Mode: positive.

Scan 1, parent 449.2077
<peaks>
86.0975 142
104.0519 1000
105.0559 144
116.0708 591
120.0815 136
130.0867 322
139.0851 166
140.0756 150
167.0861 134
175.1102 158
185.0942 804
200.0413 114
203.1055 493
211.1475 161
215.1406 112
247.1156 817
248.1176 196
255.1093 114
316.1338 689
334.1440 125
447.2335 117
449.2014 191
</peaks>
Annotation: Fragment formulas: 211.1475 C16H19+, 203.1055 C13H15O2+, 139.0851 C7H11N2O+, 130.0867 C6H12NO2+, 116.0708 C5H10NO2+, 104.0519 C4H10NS+. [M+H]+ of C18H32N4O7S; probably CSCCC(NC(=O)C(NC(=O)C(N)C(C)O)C(C)O)C(=O)N1CCCC1C(=O)O or a near isomer. Observed at 1.6 min.
Chance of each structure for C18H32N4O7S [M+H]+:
  CSCCC(NC(=O)C(NC(=O)C(N)C(C)O)C(C)O)C(=O)N1CCCC1C(=O)O, p=0.74
  not listed, p=0.26

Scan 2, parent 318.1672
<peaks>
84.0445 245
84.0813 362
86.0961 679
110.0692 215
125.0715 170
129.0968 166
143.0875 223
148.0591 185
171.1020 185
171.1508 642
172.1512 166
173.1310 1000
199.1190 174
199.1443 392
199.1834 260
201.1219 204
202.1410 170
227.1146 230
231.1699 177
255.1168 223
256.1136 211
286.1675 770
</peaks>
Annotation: Ion formula probably C13H24N3O6+. This scan alone may not settle the call. Observed at 1.6 min.

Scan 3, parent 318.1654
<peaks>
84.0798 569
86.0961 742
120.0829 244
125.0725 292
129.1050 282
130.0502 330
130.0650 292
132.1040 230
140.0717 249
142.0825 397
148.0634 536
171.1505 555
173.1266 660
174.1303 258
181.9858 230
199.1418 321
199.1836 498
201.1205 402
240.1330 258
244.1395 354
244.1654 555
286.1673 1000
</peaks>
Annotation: Neutral losses: C2H2O3 to 244.1654. Ion formula probably C13H24N3O6+. This scan alone may not settle the call. Observed at 1.7 min.

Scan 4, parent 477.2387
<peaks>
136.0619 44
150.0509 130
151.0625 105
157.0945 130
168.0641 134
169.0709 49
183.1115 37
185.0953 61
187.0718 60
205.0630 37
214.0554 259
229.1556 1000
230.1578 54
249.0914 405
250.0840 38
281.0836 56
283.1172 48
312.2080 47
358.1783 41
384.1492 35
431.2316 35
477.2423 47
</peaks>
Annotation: Fragments: 229.1556 C11H21N2O3+, 168.0641 C8H10NO3+. C20H37N4O7S+; most likely C20H36N4O7S as [M+H]+. No structure assigned. Observed at 1.6 min.
Chance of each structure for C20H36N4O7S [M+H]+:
  CCC(C)C(NC(=O)C1CCCN1C(=O)C(CCS(C)=O)NC(=O)C(N)C(C)O)C(=O)O (in silico), p=0.08
  CC(C)CC(NC(=O)C1CCCN1C(=O)C(CCS(C)=O)NC(=O)C(N)C(C)O)C(=O)O (in silico), p=0.03
  not listed, p=0.89

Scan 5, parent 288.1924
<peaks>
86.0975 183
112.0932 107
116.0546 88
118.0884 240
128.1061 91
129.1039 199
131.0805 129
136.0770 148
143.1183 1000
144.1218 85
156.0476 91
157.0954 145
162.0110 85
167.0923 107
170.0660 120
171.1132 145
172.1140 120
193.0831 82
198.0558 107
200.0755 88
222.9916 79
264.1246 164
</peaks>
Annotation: Fragments: 171.1132 C8H15N2O2+, 157.0954 C7H13N2O2+, 143.1183 C7H15N2O+, 131.0805 C5H11N2O2+, 128.1061 C7H14NO+. C13H26N3O4+; most likely C13H25N3O4 as [M+H]+. No structure assigned. Observed at 1.6 min.

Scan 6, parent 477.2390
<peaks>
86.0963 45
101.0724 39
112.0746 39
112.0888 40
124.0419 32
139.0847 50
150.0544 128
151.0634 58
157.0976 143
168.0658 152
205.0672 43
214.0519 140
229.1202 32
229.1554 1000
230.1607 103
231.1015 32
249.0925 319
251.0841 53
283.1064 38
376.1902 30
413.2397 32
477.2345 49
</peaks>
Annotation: Fragment formulas: 249.0925 C14H17O2S+, 229.1554 C11H21N2O3+, 214.0519 C9H12NO3S+, 168.0658 C8H10NO3+, 157.0976 C7H13N2O2+, 150.0544 C8H8NO2+. C20H37N4O7S+; most likely C20H36N4O7S as [M+H]+. No structure assigned. Observed at 1.6 min.
Chance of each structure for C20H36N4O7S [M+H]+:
  CCC(C)C(NC(=O)C1CCCN1C(=O)C(CCS(C)=O)NC(=O)C(N)C(C)O)C(=O)O (in silico), p=0.08
  CC(C)CC(NC(=O)C1CCCN1C(=O)C(CCS(C)=O)NC(=O)C(N)C(C)O)C(=O)O (in silico), p=0.03
  not listed, p=0.89

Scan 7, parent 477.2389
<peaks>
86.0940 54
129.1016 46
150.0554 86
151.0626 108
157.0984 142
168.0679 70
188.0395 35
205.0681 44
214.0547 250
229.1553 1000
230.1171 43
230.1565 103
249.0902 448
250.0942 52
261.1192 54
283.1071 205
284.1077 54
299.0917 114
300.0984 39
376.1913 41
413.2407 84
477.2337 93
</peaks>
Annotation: Fragment formulas: 283.1071 C8H19N4O5S+, 261.1192 C9H17N4O5+, 229.1553 C11H21N2O3+, 168.0679 C5H14NO3S+, 150.0554 C8H8NO2+, 129.1016 C6H13N2O+. C20H37N4O7S+; most likely C20H36N4O7S as [M+H]+. No structure assigned. Observed at 1.6 min.

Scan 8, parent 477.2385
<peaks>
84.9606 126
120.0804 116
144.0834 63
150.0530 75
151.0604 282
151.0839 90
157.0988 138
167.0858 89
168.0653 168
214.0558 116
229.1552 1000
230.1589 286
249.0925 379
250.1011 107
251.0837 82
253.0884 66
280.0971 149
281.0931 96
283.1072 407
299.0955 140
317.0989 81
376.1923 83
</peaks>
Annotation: Fragment formulas: 283.1072 C8H19N4O5S+, 253.0884 C13H17O3S+, 229.1552 C11H21N2O3+, 168.0653 C8H10NO3+, 167.0858 C13H11+, 144.0834 C7H14NS+. C20H37N4O7S+; most likely C20H36N4O7S as [M+H]+. No structure assigned. Observed at 1.6 min.

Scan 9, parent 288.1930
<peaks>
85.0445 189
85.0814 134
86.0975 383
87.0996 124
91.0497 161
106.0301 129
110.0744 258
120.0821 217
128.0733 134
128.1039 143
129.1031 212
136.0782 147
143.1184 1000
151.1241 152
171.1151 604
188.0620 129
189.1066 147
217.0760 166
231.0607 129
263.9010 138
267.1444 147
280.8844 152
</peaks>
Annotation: The ion is C13H26N3O4+. This scan alone may not settle the call. Some main peaks are unassigned, so the spectrum may be mixed. Observed at 1.6 min.

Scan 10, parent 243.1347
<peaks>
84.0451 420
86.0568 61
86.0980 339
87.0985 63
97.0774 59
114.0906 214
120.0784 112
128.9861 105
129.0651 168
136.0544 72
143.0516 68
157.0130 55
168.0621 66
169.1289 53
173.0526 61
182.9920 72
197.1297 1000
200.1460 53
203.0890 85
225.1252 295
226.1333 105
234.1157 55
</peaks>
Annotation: Neutral losses: CH2O2 to 197.1297, C5H7NO3 to 114.0906. Assigned ions: 129.0651 C5H9N2O2+, 114.0906 C6H12NO+, 84.0451 C4H6NO+. C11H19N2O4+; most likely C11H18N2O4 as [M+H]+. No structure assigned. Observed at 1.8 min.

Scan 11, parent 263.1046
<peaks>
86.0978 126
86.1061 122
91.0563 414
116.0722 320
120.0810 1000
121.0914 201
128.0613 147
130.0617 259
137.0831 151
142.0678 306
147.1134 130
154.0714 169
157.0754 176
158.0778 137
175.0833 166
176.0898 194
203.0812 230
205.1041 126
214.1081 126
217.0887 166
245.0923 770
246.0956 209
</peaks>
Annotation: Neutral losses: H2O to 245.0923. Ion formula probably C13H15N2O4+. This scan alone may not settle the call. Observed at 1.7 min.

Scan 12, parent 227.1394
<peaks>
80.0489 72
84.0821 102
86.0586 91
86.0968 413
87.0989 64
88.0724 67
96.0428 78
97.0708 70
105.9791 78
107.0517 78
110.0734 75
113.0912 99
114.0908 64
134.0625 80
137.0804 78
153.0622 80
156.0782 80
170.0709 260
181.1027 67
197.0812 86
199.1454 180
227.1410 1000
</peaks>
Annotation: Small ions: 86.0968 C5H12N+, 86.0586 C4H8NO+, 80.0489 C5H6N+. Commonly read as 86.0968 (leucine or isoleucine immonium), though other structures fit. Observed at 1.6 min.

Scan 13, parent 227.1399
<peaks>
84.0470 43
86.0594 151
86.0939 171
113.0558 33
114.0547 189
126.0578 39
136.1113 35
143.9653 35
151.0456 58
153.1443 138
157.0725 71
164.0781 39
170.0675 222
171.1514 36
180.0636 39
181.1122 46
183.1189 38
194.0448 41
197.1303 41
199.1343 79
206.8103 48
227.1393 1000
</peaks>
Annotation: The ion is C11H19N2O3+. This scan alone may not settle the call. Observed at 1.6 min.

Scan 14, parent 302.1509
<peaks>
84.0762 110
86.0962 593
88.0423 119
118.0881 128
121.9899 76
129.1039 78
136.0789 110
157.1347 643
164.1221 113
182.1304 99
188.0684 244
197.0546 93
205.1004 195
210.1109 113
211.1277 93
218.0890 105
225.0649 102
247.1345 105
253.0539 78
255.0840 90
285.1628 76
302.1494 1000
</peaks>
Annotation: The ion is C16H20N3O3+. This scan alone may not settle the call. Observed at 1.8 min.

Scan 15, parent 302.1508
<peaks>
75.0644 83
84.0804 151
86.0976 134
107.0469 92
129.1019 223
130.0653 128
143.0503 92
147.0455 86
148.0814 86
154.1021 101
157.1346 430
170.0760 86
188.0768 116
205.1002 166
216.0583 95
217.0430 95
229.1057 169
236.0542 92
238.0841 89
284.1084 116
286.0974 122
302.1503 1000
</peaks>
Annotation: The ion is C16H20N3O3+. This scan alone may not settle the call. Observed at 1.7 min.

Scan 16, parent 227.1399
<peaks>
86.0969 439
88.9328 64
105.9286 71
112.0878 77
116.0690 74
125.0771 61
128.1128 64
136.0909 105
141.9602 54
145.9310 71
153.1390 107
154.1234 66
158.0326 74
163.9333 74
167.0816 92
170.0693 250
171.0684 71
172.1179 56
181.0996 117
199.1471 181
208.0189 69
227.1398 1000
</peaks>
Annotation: Neutral losses: C2H2O3 to 153.1390. The ion is C11H19N2O3+. This scan alone may not settle the call. Observed at 1.6 min.

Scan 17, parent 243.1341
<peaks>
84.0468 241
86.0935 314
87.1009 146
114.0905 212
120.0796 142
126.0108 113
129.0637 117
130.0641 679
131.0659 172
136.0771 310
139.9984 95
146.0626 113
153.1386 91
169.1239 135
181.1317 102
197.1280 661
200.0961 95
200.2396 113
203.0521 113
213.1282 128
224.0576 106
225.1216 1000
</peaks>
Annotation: Neutral losses: CH2O2 to 197.1280, C5H7NO3 to 114.0905. Peaks explained: 225.1216 C11H17N2O3+, 197.1280 C10H17N2O2+, 130.0641 C9H8N+. C11H19N2O4+; most likely C11H18N2O4 as [M+H]+. No structure assigned. Observed at 1.7 min.

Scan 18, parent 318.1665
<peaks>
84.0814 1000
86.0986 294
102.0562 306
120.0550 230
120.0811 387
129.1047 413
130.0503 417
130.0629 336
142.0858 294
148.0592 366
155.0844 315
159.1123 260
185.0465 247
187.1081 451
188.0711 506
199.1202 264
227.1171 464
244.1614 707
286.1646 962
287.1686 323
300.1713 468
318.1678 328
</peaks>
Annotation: Ion formula probably C13H24N3O6+. This scan alone may not settle the call. Observed at 1.7 min.

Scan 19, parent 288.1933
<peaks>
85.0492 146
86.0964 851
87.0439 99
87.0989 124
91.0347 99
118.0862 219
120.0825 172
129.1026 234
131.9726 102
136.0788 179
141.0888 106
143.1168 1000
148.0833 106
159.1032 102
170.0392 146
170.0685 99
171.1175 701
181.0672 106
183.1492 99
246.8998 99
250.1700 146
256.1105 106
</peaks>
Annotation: C13H26N3O4+; most likely C13H25N3O4 as [M+H]+. No structure assigned. This scan alone may not settle the call. Observed at 1.6 min.
Chance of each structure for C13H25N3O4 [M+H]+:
  Gly-Ile-Val, CCC(C)C(NC(=O)CN)C(=O)NC(C(=O)O)C(C)C, p=0.25
  Gly-Leu-Val, CC(C)CC(NC(=O)CN)C(=O)NC(C(=O)O)C(C)C, p=0.08
  not listed, p=0.67

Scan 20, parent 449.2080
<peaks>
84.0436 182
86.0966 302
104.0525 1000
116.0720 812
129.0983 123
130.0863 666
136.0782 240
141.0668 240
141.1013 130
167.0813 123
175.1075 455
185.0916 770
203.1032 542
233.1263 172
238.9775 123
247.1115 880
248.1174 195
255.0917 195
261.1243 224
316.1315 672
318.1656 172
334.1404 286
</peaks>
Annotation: Peaks explained: 247.1115 C10H19N2O3S+, 185.0916 C8H13N2O3+, 104.0525 C4H10NS+. [M+H]+ of C18H32N4O7S; probably CSCCC(NC(=O)C(NC(=O)C(N)C(C)O)C(C)O)C(=O)N1CCCC1C(=O)O or a near isomer. Class: Carboxylic acids and derivatives. Observed at 1.6 min.
Chance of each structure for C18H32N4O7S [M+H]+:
  CSCCC(NC(=O)C(NC(=O)C(N)C(C)O)C(C)O)C(=O)N1CCCC1C(=O)O, p=0.74
  not listed, p=0.26

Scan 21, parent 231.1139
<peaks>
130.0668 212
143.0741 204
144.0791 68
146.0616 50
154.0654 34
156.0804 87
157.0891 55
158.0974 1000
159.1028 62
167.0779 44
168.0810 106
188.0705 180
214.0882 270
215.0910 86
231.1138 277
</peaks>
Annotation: Ion formula probably C13H15N2O2+. This scan alone may not settle the call. Observed at 1.6 min.

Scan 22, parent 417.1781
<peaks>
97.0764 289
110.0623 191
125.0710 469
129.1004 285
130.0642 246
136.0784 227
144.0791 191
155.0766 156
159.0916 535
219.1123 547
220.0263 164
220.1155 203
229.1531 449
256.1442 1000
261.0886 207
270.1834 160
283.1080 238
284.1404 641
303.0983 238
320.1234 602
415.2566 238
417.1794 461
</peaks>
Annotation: Tentatively O=C(O)CC(NC(=O)C(Cc1c[nH]c2ccccc12)NC(=O)C1CCCN1)C(=O)O or a related isomer (C20H24N4O6, [M+H]+). This scan alone may not settle the call. Observed at 1.5 min.
Chance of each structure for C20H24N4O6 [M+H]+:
  O=C(O)CC(NC(=O)C(Cc1c[nH]c2ccccc12)NC(=O)C1CCCN1)C(=O)O, p=0.59
  not listed, p=0.41

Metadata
Study organism: Homo sapiens
Instrument: maXis
Preparation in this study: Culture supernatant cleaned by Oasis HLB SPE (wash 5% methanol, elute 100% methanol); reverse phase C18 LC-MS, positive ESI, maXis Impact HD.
Setting: aerobic
Medium: reinforced clostridial medium
Method: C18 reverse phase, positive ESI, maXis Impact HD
Strain: Neisseria flavescens SK114
Material: culture supernatant
Extract: SPE, 100% methanol elution
Dataset: HMP cultures full set
Keywords: bacteria, cultures, gut
MassIVE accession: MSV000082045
